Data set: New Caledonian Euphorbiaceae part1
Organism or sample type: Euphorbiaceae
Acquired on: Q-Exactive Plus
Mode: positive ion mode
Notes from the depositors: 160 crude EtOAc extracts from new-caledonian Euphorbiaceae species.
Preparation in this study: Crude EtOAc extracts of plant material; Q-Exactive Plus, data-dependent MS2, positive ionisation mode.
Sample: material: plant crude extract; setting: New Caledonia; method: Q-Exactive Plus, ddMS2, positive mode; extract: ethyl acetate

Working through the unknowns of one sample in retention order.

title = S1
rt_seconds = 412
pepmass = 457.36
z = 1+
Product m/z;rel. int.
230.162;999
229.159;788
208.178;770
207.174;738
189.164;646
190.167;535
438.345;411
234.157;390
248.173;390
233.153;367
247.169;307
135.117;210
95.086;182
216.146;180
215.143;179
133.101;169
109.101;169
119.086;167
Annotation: Small ions: 119.086 C9H11+, 109.101 C8H13+, 95.086 C7H11+. Formula: undetermined. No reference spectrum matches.

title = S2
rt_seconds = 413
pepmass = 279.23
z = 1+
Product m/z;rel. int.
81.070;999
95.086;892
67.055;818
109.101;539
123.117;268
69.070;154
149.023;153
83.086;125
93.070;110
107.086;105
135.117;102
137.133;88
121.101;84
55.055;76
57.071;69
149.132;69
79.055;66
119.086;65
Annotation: Small ions: 137.133 C10H17+, 123.117 C9H15+, 119.086 C9H11+, 83.086 C6H11+, 79.055 C6H7+, 69.070 C5H9+, 67.055 C5H7+. Formula: undetermined. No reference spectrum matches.

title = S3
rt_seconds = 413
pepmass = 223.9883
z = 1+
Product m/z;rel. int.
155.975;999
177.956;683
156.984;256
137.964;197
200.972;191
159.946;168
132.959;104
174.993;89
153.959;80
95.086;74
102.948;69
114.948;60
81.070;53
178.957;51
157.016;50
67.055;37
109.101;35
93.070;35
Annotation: Likely inorganic or metal-containing ion.
